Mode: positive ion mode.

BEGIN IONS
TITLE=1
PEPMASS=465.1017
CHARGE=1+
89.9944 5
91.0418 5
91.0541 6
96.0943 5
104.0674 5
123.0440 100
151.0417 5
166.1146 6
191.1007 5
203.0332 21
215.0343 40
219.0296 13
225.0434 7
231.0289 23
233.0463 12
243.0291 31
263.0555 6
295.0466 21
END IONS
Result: Best ion formula, uncertain: C21H21O12+. (p = 0.68). It comes off at 2.8 min.
Peak assignments: 91.0541 C7H7+; 123.0440 C7H7O2+; 203.0332 C11H7O4+; 215.0343 C12H7O4+; 231.0289 C12H7O5+; 243.0291 C13H7O5+; 263.0555 C13H11O6+

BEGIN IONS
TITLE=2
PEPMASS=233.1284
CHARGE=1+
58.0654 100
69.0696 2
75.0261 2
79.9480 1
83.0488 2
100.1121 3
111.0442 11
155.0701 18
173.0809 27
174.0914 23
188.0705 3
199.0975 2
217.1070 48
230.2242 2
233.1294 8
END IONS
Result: Best ion formula, uncertain: C13H17N2O2+. (p = 0.63). It comes off at 2.8 min.
Peak assignments: 58.0654 C3H8N+ loss of C10H9NO2; 111.0442 C6H7O2+ loss of C7H10N2; 174.0914 C11H12NO+ loss of C2H5NO; 233.1294 C13H17N2O2+ (precursor)

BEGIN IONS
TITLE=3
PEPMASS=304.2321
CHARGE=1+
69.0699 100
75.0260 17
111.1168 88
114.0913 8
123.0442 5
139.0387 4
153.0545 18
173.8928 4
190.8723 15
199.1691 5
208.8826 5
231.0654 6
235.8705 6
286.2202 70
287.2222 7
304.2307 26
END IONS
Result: Small ions: 114.0913 C6H12NO+, 111.1168 C8H15+, 69.0699 C5H9+. It comes off at 2.9 min.

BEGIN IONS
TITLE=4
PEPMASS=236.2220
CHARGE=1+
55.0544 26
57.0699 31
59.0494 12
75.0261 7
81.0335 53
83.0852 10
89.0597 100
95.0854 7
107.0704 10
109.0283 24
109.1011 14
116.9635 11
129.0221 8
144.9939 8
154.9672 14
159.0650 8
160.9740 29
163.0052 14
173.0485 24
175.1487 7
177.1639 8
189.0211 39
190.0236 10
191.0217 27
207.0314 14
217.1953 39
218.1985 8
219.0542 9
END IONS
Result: Best ion formula, uncertain: C12H30NO3+. It comes off at 3.0 min.

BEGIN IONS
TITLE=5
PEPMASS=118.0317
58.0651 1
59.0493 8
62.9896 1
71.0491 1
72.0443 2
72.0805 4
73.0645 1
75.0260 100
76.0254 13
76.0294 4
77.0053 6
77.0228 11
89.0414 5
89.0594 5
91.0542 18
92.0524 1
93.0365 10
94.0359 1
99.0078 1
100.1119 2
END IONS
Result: Reads as aluminium adduct ion (AlC2H7N2O2+). (p = 0.63). It comes off at 3.1 min.

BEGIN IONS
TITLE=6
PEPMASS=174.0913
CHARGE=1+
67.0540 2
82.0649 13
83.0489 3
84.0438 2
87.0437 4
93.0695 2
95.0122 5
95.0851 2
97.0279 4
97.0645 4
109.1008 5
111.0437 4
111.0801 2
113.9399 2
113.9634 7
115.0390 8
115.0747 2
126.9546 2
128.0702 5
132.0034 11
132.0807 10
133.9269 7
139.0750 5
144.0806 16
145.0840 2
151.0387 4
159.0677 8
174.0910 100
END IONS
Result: Best ion formula, uncertain: C11H12NO+. It comes off at 3.1 min.

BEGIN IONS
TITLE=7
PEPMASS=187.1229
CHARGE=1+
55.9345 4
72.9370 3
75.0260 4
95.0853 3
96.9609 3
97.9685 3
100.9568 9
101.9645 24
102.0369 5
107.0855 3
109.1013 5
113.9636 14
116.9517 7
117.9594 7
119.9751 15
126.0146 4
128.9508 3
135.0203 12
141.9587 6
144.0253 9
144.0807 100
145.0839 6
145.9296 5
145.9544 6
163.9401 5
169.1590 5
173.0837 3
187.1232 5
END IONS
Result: Likely formula C12H14N2 ([M+H]+, ion C12H15N2+). (p = 0.82). It comes off at 3.1 min.
Peak assignments: 109.1013 C8H13+ loss of C4H2N2; 144.0807 C10H10N+ loss of C2H5N; 187.1232 C12H15N2+ (precursor)

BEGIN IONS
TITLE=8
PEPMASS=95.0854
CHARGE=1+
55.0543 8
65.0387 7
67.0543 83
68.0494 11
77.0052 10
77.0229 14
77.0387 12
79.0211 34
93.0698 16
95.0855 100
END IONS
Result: The ion is C7H11+. It comes off at 3.4 min.

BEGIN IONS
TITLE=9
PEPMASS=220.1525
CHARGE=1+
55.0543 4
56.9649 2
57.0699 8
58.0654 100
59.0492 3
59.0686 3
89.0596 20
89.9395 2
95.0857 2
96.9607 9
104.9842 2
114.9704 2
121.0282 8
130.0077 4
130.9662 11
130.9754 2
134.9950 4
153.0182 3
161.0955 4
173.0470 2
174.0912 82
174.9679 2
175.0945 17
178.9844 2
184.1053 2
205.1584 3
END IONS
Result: Small ions: 89.0596 C4H9O2+, 57.0699 C4H9+. Often a marker: 89.0596 (polyethylene glycol unit); isomers are possible. It comes off at 3.5 min.

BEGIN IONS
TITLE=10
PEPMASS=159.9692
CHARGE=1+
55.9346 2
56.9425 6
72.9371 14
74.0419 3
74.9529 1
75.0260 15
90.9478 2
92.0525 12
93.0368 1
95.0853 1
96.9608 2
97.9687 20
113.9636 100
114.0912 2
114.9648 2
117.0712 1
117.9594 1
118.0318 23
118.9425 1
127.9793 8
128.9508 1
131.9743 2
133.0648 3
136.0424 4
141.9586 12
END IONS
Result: Likely inorganic or metal-containing ion. (p = 0.80). It comes off at 3.6 min.

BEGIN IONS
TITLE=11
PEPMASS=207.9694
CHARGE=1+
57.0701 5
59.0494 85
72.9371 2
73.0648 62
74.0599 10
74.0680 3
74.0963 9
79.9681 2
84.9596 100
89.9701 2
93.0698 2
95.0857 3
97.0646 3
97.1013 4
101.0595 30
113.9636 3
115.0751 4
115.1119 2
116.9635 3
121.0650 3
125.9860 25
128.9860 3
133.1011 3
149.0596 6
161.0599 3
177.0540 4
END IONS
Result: No confident match or formula. It comes off at 3.6 min.

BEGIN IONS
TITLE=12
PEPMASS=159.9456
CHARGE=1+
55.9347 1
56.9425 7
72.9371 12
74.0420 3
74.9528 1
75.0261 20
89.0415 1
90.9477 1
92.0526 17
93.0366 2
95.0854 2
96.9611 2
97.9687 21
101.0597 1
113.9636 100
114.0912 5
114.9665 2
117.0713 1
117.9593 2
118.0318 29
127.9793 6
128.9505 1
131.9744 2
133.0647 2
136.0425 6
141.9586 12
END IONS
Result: Likely inorganic or metal-containing ion. (p = 0.80). It comes off at 3.6 min.

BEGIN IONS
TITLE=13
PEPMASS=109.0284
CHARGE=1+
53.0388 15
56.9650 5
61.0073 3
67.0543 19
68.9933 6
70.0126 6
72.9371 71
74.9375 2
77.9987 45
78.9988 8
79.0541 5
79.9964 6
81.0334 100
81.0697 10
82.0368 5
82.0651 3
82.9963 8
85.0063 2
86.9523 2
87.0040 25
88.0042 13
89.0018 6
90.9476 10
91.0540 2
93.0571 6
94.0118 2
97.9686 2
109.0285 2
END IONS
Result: The ion is C6H5O2+. Some main peaks are unassigned, so the spectrum may be mixed. It comes off at 3.6 min.

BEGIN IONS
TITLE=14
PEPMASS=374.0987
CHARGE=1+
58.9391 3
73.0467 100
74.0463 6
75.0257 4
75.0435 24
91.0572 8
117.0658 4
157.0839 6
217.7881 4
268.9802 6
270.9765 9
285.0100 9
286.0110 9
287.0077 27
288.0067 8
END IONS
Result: Likely metal adduct ion. (p = 0.53). It comes off at 3.7 min.

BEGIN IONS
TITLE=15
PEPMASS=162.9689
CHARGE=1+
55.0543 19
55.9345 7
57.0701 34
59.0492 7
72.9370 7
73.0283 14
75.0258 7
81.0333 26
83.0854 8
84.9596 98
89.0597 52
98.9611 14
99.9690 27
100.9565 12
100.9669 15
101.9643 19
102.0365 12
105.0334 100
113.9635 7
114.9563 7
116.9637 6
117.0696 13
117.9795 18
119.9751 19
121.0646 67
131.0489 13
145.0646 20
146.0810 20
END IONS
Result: No confident match or formula. It comes off at 3.7 min.

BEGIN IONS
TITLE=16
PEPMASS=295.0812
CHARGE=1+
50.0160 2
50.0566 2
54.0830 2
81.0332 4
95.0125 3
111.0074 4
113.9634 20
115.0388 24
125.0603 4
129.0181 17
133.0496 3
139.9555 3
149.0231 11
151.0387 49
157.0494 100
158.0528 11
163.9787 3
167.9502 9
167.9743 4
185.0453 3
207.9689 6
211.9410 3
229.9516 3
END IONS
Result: Best ion formula, uncertain: C14H15O7+. (p = 0.89). It comes off at 3.7 min.
Peak assignments: 81.0332 C5H5O+; 115.0388 C5H7O3+ loss of C9H8O4; 129.0181 C5H5O4+ loss of C9H10O3; 149.0231 C8H5O3+ loss of C6H10O4; 151.0387 C8H7O3+ loss of C6H8O4; 157.0494 C7H9O4+ loss of C7H6O3

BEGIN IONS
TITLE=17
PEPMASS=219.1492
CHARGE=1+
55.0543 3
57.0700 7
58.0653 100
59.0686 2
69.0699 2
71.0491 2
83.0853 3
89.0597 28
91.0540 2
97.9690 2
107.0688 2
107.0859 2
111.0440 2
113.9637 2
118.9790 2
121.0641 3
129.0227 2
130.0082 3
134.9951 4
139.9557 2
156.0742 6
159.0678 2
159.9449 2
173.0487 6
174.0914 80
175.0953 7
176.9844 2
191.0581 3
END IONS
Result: Tentatively 5-MeO-DMT, COc1ccc2[nH]cc(CCN(C)C)c2c1 or a related isomer (C13H18N2O, [M+H]+). (p = 0.64). It comes off at 3.7 min.
Peak assignments: 57.0700 C4H9+ loss of C9H10N2O; 58.0653 C3H8N+ loss of C10H11NO; 174.0914 C11H12NO+ loss of C2H7N
Chance of each structure for C13H18N2O [M+H]+: 5-MeO-DMT, COc1ccc2[nH]cc(CCN(C)C)c2c1 0.47; 2-(6-methoxy-1H-indol-3-yl)-N,N-dimethylethanamine, COc1ccc2c(CCN(C)C)c[nH]c2c1 0.05; 2-(6-methoxyindolizin-3-yl)-N,N-dimethylethanamine, COc1ccc2ccc(CCN(C)C)n2c1 0.05; something else 0.43

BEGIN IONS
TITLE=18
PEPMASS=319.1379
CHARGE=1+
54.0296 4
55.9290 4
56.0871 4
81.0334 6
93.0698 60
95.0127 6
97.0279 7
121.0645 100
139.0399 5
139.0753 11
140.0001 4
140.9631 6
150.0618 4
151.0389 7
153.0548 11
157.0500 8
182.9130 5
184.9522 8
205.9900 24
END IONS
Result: Likely formula C14H22O8 ([M+H]+, ion C14H23O8+). (p = 0.85). It comes off at 3.8 min.
Peak assignments: 81.0334 C5H5O+; 93.0698 C7H9+; 95.0127 C5H3O2+; 97.0279 C5H5O2+; 121.0645 C8H9O+ loss of C6H14O7; 139.0753 C8H11O2+ loss of C6H12O6; 151.0389 C8H7O3+ loss of C6H16O5; 153.0548 C8H9O3+ loss of C6H14O5; 157.0500 C7H9O4+ loss of C7H14O4

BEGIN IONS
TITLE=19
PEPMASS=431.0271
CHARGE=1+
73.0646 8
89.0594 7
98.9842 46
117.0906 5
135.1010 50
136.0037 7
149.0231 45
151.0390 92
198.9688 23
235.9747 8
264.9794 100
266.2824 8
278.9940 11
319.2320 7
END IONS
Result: Small ions: 135.1010 C6H15O3+, 89.0594 C4H9O2+, 73.0646 C4H9O+. It comes off at 3.8 min.

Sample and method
Organisms in the study include: Aspergillaceae sp., Meruliaceae sp.
Acquired on: Q Exactive Plus
Preparation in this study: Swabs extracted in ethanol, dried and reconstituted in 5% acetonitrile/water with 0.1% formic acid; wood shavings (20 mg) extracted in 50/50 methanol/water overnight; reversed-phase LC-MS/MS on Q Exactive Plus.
Extract: 50/50 methanol/water
Material: unwetted wood shavings
Data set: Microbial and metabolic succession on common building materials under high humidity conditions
